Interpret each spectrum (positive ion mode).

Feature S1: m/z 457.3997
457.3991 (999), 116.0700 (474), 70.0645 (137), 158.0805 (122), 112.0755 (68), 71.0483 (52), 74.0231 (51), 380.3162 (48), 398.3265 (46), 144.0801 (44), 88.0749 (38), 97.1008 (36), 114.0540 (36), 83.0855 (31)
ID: Low-mass fragments fit 144.0801 C10H10N+, 116.0700 C5H10NO2+, 114.0540 C5H8NO2+, 112.0755 C6H10NO+, 97.1008 C7H13+, 88.0749 C4H10NO+, 74.0231 C2H4NO2+, 70.0645 C4H8N+. Candidate ion formulas, none certain: C26H53N2O4+ (score 0.68, explains 96%). The first would be C26H52N2O4 as [M+H]+. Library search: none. RT 788 s.

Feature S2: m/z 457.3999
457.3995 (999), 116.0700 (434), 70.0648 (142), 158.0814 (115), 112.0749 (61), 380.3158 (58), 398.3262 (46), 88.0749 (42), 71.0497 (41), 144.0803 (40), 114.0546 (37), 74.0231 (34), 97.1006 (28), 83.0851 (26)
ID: Precursor loses C3H9N to 398.3262. Candidate ion formulas, none certain: C26H53N2O4+ (score 0.73, explains 100%). The first would be C26H52N2O4 as [M+H]+. If C26H53N2O4+: fragments: 398.3262 C23H44NO4+, 380.3158 C23H42NO3+, 158.0814 C7H12NO3+, 116.0700 C5H10NO2+, 112.0749 C6H10NO+, 70.0648 C4H8N+. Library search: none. RT 789 s.

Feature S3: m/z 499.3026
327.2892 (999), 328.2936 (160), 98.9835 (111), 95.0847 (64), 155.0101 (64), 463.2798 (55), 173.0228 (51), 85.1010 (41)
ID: A weak lead: LPG 17:0, C23H47O9P, [M+H]+. RT 790 s.

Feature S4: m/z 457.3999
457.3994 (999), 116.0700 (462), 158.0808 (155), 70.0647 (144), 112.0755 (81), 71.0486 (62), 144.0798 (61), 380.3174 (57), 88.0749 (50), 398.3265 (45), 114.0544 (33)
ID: Candidate ion formulas, none certain: C26H53N2O4+ (score 0.71, explains 92%). The first would be C26H52N2O4 as [M+H]+. If C26H53N2O4+: fragment formulas: 158.0808 C7H12NO3+, 116.0700 C5H10NO2+, 112.0755 C6H10NO+, 70.0647 C4H8N+. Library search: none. RT 791 s.

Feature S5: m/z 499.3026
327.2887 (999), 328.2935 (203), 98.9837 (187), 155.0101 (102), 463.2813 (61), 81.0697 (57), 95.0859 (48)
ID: A weak lead: LPG 17:0, C23H47O9P, [M+H]+. RT 791 s.

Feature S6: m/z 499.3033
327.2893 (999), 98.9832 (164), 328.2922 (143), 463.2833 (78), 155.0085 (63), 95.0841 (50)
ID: A weak lead: LPG 17:0, C23H47O9P, [M+H]+. RT 792 s.

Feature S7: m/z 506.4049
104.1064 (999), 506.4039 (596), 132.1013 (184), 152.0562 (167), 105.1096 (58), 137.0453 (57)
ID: Low-mass fragments fit 104.1064 C5H14NO+. Candidate ion formulas, none certain: C28H60NO2S2+ (score 0.35, explains 85%). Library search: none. RT 799 s.

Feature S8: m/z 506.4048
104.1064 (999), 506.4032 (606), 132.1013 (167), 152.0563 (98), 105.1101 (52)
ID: Low-mass fragments fit 104.1064 C5H14NO+. Candidate ion formulas, none certain: C27H56NO7+ (score 0.70, explains 71%). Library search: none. RT 800 s.

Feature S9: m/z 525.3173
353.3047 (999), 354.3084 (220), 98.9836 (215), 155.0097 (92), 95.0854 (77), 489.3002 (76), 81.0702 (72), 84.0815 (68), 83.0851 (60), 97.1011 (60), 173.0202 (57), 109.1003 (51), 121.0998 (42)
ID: Likely formula C25H49O9P ([M+H]+, ion C25H50O9P+). RT 803 s.

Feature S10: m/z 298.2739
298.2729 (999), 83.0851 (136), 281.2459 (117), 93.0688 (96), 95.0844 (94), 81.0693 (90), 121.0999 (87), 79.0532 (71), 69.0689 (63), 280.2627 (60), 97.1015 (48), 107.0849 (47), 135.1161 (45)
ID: Precursor loses NH3 to 281.2459, H2O to 280.2627. A weak lead: NAE 16:1, C18H35NO2, [M+H]+. RT 804 s.

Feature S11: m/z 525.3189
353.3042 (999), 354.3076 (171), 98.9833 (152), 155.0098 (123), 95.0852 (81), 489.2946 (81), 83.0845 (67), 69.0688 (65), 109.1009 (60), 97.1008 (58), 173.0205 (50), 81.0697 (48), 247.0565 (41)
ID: Likely formula C25H49O9P ([M+H]+, ion C25H50O9P+). Class: Glycerophospholipids. RT 805 s.

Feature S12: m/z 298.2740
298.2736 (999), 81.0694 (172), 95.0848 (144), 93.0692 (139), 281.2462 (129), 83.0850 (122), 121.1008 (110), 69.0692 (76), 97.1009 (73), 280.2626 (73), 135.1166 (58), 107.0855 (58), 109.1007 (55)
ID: Precursor loses NH3 to 281.2462, H2O to 280.2626. A weak lead: NAE 16:1, C18H35NO2, [M+H]+. RT 818 s.

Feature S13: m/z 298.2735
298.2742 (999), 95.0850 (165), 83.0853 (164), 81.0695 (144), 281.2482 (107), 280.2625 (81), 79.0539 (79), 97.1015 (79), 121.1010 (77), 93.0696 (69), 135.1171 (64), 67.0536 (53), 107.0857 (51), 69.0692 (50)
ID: Precursor loses H2O to 280.2625. A weak lead: NAE 16:1, C18H35NO2, [M+H]+. RT 820 s.

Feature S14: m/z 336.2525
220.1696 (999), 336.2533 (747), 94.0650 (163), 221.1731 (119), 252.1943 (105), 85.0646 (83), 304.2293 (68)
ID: Likely formula C20H33NO3 ([M+H]+, ion C20H34NO3+). RT 874 s.

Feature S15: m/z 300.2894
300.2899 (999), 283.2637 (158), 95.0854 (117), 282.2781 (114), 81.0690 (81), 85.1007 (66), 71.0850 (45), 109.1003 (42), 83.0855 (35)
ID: Precursor loses H2O to 282.2781. Likely Palmitoylethanolamide, CCCCCCCCCCCCCCCC(=O)NCCO or a close isomer (C18H37NO2, [M+H]+). RT 876 s.
Candidates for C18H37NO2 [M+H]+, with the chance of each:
- Palmitoylethanolamide, CCCCCCCCCCCCCCCC(=O)NCCO 0.75
- 2-aminoethyl hexadecanoate, CCCCCCCCCCCCCCCC(=O)OCCN 0.04
- none of these 0.21

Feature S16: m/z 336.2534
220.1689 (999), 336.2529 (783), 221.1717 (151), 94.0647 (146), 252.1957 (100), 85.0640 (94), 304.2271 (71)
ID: Likely formula C20H33NO3 ([M+H]+, ion C20H34NO3+). RT 876 s.

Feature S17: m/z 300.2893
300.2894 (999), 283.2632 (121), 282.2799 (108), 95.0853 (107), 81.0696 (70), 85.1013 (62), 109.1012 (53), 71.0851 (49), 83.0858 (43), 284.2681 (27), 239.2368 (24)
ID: Precursor loses NH3 to 283.2632. Likely Palmitoylethanolamide, CCCCCCCCCCCCCCCC(=O)NCCO or a close isomer (C18H37NO2, [M+H]+). RT 877 s.
Candidates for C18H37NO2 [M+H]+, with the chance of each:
- Palmitoylethanolamide, CCCCCCCCCCCCCCCC(=O)NCCO 0.74
- 2-aminoethyl hexadecanoate, CCCCCCCCCCCCCCCC(=O)OCCN 0.04
- none of these 0.22

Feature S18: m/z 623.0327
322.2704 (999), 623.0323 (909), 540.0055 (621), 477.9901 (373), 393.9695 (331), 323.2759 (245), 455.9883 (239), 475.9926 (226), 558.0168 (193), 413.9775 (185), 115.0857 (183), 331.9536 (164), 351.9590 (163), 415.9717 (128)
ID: Low-mass fragments fit 115.0857 C5H11N2O+. No formula scored well. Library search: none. RT 881 s.

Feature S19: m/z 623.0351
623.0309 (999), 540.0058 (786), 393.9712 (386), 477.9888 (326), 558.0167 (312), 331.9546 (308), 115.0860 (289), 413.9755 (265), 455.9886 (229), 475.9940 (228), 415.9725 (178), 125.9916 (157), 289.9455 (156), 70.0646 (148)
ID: Low-mass fragments fit 115.0860 C5H11N2O+, 70.0646 C4H8N+. No formula scored well. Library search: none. RT 922 s.

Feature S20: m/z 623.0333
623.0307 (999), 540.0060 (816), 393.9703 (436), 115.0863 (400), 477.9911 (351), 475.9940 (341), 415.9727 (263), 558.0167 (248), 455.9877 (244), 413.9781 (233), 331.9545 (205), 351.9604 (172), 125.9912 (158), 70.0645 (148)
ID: Low-mass fragments fit 115.0863 C5H11N2O+, 70.0645 C4H8N+. No formula scored well. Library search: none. RT 923 s.

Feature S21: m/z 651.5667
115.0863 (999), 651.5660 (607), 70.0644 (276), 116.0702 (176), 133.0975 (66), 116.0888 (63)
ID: Peaks explained: 116.0702 C5H10NO2+, 115.0863 C5H11N2O+, 70.0644 C4H8N+. Tentatively CCCCCCCCC=CCCCCCCCCCCCC(=O)OC(CCCCC)CCCCCC(=O)NC(CCCN)C(=O)O or a related isomer (C39H74N2O5, [M+H]+). RT 940 s.

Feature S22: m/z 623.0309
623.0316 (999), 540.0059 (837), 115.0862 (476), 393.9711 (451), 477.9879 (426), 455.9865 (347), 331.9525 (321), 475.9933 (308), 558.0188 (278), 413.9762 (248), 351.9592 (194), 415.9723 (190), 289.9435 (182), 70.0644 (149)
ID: Low-mass fragments fit 115.0862 C5H11N2O+, 70.0644 C4H8N+. No formula scored well. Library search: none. RT 941 s.

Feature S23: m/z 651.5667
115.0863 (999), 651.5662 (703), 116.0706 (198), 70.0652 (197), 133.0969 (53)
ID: Tentatively CCCCCCCCC=CCCCCCCCCCCCC(=O)OC(CCCCC)CCCCCC(=O)NC(CCCN)C(=O)O or a related isomer (C39H74N2O5, [M+H]+). RT 942 s.

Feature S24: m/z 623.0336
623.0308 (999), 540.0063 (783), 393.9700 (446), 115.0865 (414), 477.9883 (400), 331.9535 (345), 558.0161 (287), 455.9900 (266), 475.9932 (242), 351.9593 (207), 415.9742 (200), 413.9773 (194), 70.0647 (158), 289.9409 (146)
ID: Low-mass fragments fit 115.0865 C5H11N2O+, 70.0647 C4H8N+. No formula scored well. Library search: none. RT 955 s.

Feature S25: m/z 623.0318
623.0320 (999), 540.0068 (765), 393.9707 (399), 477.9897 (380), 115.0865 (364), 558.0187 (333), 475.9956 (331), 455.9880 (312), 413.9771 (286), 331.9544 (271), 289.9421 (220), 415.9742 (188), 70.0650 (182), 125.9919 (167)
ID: Low-mass fragments fit 115.0865 C5H11N2O+, 70.0650 C4H8N+. No formula scored well. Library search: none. RT 956 s.

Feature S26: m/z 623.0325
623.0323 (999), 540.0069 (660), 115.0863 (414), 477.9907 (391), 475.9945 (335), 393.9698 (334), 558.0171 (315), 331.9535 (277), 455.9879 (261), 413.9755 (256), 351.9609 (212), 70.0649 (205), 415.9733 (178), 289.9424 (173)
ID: Low-mass fragments fit 115.0863 C5H11N2O+, 70.0649 C4H8N+. No formula scored well. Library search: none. RT 972 s.

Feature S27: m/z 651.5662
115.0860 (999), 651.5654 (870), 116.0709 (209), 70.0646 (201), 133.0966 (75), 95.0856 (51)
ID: Tentatively CCCCCCCCC=CCCCCCCCCCCCC(=O)OC(CCCCC)CCCCCC(=O)NC(CCCN)C(=O)O or a related isomer (C39H74N2O5, [M+H]+). RT 975 s.

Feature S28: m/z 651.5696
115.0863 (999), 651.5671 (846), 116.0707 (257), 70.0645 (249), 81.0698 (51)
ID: Tentatively CCCCCCCCC=CCCCCCCCCCCCC(=O)OC(CCCCC)CCCCCC(=O)NC(CCCN)C(=O)O or a related isomer (C39H74N2O5, [M+H]+). This scan alone may not settle the call. RT 989 s.

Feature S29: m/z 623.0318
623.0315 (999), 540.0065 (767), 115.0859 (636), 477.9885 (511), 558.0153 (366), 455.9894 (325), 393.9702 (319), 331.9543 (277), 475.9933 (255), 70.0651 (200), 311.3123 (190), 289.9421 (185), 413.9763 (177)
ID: Low-mass fragments fit 115.0859 C5H11N2O+, 70.0651 C4H8N+. No formula scored well. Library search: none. RT 991 s.

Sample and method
Source: Vibrio coralliilyticus
Instrument: impact II
This injection: extract: fresh (wet) material; material: bacterial culture from coral isolate
